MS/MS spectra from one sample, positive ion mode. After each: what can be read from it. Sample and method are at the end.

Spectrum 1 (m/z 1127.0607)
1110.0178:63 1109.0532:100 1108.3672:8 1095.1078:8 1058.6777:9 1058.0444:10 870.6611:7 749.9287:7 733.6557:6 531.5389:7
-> Tentative composition C73H140NO6+. (p = 0.55). RT 30.7 min.
Peaks: m/z 1058.0444 C70H137O5+ (loss of C3H3NO) | m/z 1109.0532 C73H138NO5+ (loss of H2O)

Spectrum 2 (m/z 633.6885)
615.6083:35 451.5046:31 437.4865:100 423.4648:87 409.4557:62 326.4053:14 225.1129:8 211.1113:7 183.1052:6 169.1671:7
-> Tentative composition C44H89O+. A better scan would help confirm this. Some main peaks are unassigned, so the spectrum may be mixed. RT 30.1 min.

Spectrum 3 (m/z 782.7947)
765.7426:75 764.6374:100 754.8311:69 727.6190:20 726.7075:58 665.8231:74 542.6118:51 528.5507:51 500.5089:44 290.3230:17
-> Tentative composition C50H104NO4+. Another ion of the same compound would help confirm this. RT 29.9 min.

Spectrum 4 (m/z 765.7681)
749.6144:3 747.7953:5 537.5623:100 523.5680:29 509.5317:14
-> Tentative composition C50H101O4+. A better scan would help confirm this. RT 30.1 min.

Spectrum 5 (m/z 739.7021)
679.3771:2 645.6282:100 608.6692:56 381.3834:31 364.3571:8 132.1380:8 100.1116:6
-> Fragments with one fitting formula: 132.1380 C7H18NO+, 100.1116 C6H14N+. Ranked ion formulas (unconfirmed): C49H91N2O2+, score 0.47. RT 32.0 min.

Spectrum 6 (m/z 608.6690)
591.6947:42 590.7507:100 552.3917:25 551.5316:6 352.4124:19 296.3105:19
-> Reads as inorganic or metal-containing ion. (p = 0.80). RT 31.1 min.

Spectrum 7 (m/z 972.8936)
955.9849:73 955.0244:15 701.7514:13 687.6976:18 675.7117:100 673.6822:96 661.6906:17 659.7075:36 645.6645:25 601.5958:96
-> Tentative composition C62H118NO6+. RT 30.1 min.

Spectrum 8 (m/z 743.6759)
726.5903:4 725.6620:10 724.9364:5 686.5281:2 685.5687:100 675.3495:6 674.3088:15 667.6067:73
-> The ion is C49H88N2NaO+. A better scan would help confirm this. Some main peaks are unassigned, so the spectrum may be mixed. RT 33.2 min.

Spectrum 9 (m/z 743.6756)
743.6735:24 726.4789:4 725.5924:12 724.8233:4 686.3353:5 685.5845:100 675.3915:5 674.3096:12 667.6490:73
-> Tentative composition C49H88N2NaO+. A better scan would help confirm this. RT 31.8 min.

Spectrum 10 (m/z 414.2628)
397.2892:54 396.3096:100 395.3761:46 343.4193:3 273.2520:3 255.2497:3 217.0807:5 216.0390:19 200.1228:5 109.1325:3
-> The ion is C25H36NO4+. A better scan would help confirm this. Some main peaks are unassigned, so the spectrum may be mixed. RT 33.1 min.

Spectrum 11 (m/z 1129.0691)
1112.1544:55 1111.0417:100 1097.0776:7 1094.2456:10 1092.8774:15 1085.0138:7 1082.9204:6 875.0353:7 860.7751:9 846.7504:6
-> Tentative composition C73H140NO6+. RT 30.6 min.

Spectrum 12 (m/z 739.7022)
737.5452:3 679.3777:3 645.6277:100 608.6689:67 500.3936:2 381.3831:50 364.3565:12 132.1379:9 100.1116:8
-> Fragments with one fitting formula: 132.1379 C7H18NO+, 100.1116 C6H14N+. Ranked ion formulas (unconfirmed): C49H91N2O2+, score 0.49. RT 32.6 min.

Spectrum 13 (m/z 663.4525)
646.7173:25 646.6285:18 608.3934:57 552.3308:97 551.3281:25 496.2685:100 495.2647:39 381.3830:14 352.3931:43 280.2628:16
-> The ion is C42H64O4P+. Some main peaks are unassigned, so the spectrum may be mixed. RT 32.5 min.

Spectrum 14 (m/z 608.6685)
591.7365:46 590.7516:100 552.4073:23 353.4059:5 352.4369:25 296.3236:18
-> Reads as inorganic or metal-containing ion. A better scan would help confirm this. (p = 0.78). RT 30.4 min.

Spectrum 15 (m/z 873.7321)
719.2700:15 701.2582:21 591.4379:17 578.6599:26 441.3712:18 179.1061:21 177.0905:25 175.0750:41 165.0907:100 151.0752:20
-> No annotation. RT 32.9 min.

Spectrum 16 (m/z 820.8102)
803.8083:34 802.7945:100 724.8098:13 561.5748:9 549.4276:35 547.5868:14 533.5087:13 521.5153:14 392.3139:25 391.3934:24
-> Tentative composition C53H106NO4+. RT 30.0 min.

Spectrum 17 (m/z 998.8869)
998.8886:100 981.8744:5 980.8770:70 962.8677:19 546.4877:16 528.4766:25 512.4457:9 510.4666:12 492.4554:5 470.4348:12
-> Precursor loses H2O to 980.8770, 2 H2O to 962.8677. RT 31.4 min.

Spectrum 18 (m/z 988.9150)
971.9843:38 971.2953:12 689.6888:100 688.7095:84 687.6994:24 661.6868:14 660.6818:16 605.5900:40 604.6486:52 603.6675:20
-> Tentative composition C63H120NO6+. What was isolated is the M+2 isotope of that ion. RT 30.3 min.

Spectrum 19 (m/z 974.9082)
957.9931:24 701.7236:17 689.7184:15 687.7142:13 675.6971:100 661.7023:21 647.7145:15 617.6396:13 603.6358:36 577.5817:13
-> Tentative composition C62H120NO6+. RT 30.8 min.

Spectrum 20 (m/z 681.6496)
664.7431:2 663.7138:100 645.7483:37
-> Reads as inorganic or metal-containing ion. (p = 0.65). RT 32.0 min.

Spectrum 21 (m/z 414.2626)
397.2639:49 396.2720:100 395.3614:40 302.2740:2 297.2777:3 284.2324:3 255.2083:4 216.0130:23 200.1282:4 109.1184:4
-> Tentative composition C25H36NO4+. A better scan would help confirm this. RT 32.6 min.

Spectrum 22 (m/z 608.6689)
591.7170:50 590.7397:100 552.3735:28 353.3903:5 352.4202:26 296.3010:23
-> Reads as inorganic or metal-containing ion. (p = 0.80). RT 32.3 min.

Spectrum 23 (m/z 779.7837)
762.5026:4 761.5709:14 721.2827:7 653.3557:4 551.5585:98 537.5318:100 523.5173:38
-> Tentative composition C51H103O4+. A better scan would help confirm this. Some main peaks are unassigned, so the spectrum may be mixed. RT 30.3 min.

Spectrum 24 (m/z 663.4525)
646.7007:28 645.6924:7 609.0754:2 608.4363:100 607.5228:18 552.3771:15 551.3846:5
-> Likely Tris(2,4-di-tert-butylphenyl)phosphate, CC(C)(C)c1ccc(OP(=O)(Oc2ccc(C(C)(C)C)cc2C(C)(C)C)Oc2ccc(C(C)(C)C)cc2C(C)(C)C)c(C(C)(C)C)c1 (C42H63O4P, [M+H]+). Class: Organic phosphoric acids and derivatives. A better scan would help confirm this. (p = 0.77). RT 32.0 min.
Chance of each structure for C42H63O4P [M+H]+: Tris(2,4-di-tert-butylphenyl)phosphate, CC(C)(C)c1ccc(OP(=O)(Oc2ccc(C(C)(C)C)cc2C(C)(C)C)Oc2ccc(C(C)(C)C)cc2C(C)(C)C)c(C(C)(C)C)c1 (77%) | something else (23%)
Peaks: m/z 608.4363 C39H61O3P+•

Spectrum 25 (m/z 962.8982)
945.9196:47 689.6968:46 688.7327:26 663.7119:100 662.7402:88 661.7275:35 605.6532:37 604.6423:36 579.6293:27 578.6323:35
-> Tentative composition C61H118NO6+. What was isolated is the M+2 isotope of that ion. RT 30.4 min.

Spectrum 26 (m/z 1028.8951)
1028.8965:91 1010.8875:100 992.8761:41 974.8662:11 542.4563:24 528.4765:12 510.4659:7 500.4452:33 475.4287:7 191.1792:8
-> Precursor loses H2O to 1010.8875, 2 H2O to 992.8761, 3 H2O to 974.8662. RT 30.8 min.

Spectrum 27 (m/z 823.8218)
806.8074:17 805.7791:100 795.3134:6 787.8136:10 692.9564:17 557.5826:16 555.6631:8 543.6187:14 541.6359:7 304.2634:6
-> Tentative composition C52H107N2O4+. A better scan would help confirm this. RT 29.9 min.

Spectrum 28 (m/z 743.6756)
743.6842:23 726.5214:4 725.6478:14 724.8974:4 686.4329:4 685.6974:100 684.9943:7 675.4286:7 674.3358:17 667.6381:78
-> Tentative composition C49H88N2NaO+. A better scan would help confirm this. Some main peaks are unassigned, so the spectrum may be mixed. RT 32.5 min.

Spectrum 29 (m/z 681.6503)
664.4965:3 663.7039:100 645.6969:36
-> Reads as inorganic or metal-containing ion. (p = 0.65). RT 30.9 min.

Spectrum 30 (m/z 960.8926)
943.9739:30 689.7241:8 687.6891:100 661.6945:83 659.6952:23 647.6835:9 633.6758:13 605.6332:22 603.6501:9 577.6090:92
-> Tentative composition C61H118NO6+. RT 30.3 min.

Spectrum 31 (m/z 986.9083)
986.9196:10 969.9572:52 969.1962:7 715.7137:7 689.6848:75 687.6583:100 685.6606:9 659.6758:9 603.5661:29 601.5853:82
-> The ion is C63H120NO6+. A better scan would help confirm this. RT 30.5 min.

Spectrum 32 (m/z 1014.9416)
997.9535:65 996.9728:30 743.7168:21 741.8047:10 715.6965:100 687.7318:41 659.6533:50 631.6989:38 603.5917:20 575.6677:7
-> Tentative composition C65H124NO6+. (p = 0.58). RT 31.1 min.
Peaks: m/z 715.6965 C48H91O3+ | m/z 743.7168 C49H93NO3+•

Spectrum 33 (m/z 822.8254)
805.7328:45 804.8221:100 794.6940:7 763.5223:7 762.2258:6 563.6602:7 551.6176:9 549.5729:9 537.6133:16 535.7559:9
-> Tentative composition C53H108NO4+. RT 30.4 min.

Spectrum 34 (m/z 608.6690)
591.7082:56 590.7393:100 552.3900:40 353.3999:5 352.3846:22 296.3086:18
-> Reads as inorganic or metal-containing ion. (p = 0.80). RT 33.0 min.

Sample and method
Source given for the study: soil microbial community
Instrument: LTQ Orbitrap Velos Pro
Run details: treatment: rewetting with water to 19% gravimetric water; material: arid grassland soil; time: 180 min after wet-up; method: LC-MS/MS positive mode, reversed-phase lipidomics
Title: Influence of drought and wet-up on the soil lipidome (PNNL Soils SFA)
